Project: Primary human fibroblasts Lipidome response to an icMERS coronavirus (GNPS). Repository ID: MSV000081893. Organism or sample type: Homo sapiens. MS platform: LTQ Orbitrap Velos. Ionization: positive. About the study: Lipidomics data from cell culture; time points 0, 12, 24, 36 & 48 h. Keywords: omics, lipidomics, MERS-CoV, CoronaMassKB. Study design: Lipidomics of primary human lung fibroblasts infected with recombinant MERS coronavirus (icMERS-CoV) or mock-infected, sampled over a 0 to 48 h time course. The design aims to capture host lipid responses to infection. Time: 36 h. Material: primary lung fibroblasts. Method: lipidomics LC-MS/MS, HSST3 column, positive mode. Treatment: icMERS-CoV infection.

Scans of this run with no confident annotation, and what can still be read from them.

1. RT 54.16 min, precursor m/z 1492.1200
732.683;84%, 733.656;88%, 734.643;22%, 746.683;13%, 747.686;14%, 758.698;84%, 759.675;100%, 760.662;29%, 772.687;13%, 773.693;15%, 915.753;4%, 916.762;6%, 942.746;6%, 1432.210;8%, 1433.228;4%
Tentative composition C82H161N2O16P2+. This ion alone may not settle the call. Much of the strong signal is not assigned to this ion.

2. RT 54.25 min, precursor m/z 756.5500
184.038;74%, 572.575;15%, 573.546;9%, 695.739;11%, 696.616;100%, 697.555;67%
Tentative composition C42H79NO8P+. Class: Glycerophospholipids.
Peak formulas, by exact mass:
  572.575 = C39H74NO+ (loss of C3H5O7P)
  573.546 = C35H73O5+ (loss of C7H6NO3P)

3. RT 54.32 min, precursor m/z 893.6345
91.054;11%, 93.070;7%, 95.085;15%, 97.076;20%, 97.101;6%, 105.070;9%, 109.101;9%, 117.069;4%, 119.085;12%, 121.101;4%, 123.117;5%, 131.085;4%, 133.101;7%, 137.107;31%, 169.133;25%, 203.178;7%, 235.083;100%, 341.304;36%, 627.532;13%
Small ions: 137.107 C8H13N2+, 133.101 C10H13+, 119.085 C9H11+, 109.101 C8H13+, 105.070 C8H9+, 97.101 C7H13+, 97.076 C5H9N2+, 95.085 C7H11+, 93.070 C7H9+, 91.054 C7H7+. Formula: undetermined. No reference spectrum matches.
